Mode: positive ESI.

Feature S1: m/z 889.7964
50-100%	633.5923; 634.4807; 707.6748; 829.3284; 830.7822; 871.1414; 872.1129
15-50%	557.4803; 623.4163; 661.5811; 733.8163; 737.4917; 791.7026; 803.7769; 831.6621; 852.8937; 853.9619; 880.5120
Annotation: Tentative composition C55H105N2O6+. Another ion of the same compound would help confirm this. RT = 69.9 min

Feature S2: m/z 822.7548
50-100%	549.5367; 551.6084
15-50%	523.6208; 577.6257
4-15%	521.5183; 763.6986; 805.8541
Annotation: Tentative composition C51H100NO6+. RT = 70.1 min

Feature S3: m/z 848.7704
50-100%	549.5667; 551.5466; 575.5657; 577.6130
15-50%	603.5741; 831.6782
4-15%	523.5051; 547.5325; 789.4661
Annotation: Tentative composition C53H102NO6+. RT = 70.2 min

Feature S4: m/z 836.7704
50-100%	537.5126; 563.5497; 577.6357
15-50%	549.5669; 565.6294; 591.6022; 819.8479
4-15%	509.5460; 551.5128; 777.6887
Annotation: Tentative composition C52H102NO6+. RT = 70.1 min

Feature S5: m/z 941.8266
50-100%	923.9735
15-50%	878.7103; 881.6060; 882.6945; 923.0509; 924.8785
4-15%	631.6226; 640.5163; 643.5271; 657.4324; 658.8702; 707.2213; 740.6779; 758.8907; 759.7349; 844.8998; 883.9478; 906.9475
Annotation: Tentative composition C59H109N2O6+. Another ion of the same compound would help confirm this. RT = 70.2 min

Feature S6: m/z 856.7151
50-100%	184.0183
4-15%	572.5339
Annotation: Tentative composition C50H99NO7P+. This scan alone may not settle the call. Much of the strong signal is not assigned to this ion. RT = 70.0 min

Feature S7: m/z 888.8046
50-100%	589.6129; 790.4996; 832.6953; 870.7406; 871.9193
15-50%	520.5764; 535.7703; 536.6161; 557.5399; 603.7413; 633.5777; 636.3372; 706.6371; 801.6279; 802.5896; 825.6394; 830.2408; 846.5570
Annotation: Ion formula C56H106NO6+; adduct and structure open. This scan alone may not settle the call. RT = 70.4 min

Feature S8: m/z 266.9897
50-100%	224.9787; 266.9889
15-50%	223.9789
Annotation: Reads as inorganic or metal-containing ion. RT = 70.4 min

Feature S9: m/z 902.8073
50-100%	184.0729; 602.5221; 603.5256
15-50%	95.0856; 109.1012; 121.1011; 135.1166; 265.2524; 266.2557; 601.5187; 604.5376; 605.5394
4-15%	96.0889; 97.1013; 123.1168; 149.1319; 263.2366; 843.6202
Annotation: By mass alone: 149.1319 C11H17+, 135.1166 C10H15+, 123.1168 C9H15+, 121.1011 C9H13+, 109.1012 C8H13+, 97.1013 C7H13+, 95.0856 C7H11+. RT = 70.1 min

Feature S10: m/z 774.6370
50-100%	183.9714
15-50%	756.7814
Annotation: Tentative composition C44H89NO7P+. Much of the strong signal is not assigned to this ion. RT = 70.0 min

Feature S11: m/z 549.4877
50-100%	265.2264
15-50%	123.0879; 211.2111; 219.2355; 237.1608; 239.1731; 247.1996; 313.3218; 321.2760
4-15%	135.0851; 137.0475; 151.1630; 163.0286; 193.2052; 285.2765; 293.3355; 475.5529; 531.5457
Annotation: Ion formula C35H65O4+; adduct and structure open. This scan alone may not settle the call. RT = 69.9 min

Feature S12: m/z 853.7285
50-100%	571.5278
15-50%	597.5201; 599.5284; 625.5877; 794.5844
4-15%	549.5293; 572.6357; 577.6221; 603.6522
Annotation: Tentative composition C53H98NaO6+. RT = 69.9 min.
Annotated peaks: 571.5278 = C35H71O5+ | 597.5201 = C38H70NaO3+ | 625.5877 = C41H78NaO2+

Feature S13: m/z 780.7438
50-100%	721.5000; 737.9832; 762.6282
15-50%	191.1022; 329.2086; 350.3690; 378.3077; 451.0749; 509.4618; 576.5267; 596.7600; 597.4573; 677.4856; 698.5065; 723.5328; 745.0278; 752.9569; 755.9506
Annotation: Tentative composition C49H98NO5+. RT = 70.4 min

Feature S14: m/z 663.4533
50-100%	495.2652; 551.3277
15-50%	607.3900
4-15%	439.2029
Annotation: Likely Tris(2,4-di-tert-butylphenyl)phosphate, CC(C)(C)c1ccc(OP(=O)(Oc2ccc(C(C)(C)C)cc2C(C)(C)C)Oc2ccc(C(C)(C)C)cc2C(C)(C)C)c(C(C)(C)C)c1 (C42H63O4P, [M+H]+). RT = 70.0 min.
Structure candidates for C42H63O4P [M+H]+, most likely first: Tris(2,4-di-tert-butylphenyl)phosphate, CC(C)(C)c1ccc(OP(=O)(Oc2ccc(C(C)(C)C)cc2C(C)(C)C)Oc2ccc(C(C)(C)C)cc2C(C)(C)C)c(C(C)(C)C)c1 (0.80) | tris(3,5-ditert-butylphenyl) phosphate, CC(C)(C)c1cc(OP(=O)(Oc2cc(C(C)(C)C)cc(C(C)(C)C)c2)Oc2cc(C(C)(C)C)cc(C(C)(C)C)c2)cc(C(C)(C)C)c1 (0.04) | none of these (0.16)
Annotated peaks: 439.2029 = C26H32O4P+ | 495.2652 = C30H40O4P+ | 551.3277 = C34H48O4P+ | 607.3900 = C38H56O4P+ loss of C4H8

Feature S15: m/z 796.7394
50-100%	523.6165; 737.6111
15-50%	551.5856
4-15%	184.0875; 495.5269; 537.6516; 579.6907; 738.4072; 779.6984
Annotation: Tentative composition C49H98NO6+. RT = 70.0 min

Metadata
Source: Homo sapiens
Instrument: LTQ Orbitrap Velos
Preparation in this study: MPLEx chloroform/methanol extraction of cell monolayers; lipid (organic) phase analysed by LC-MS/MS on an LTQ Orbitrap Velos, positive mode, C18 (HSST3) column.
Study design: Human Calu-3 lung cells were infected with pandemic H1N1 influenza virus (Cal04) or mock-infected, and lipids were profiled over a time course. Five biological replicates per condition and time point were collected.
Sample metadata: material: cultured lung cells, lipid extract; treatment: mock infection; time: 0 h; extract: MPLEx chloroform/methanol, organic phase (lipids); strain: Calu-3; method: lipidomics LC-MS/MS, positive mode, C18 column, LTQ Orbitrap Velos
Title: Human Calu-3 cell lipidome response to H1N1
Tags: omics, lipidomics, H7N9
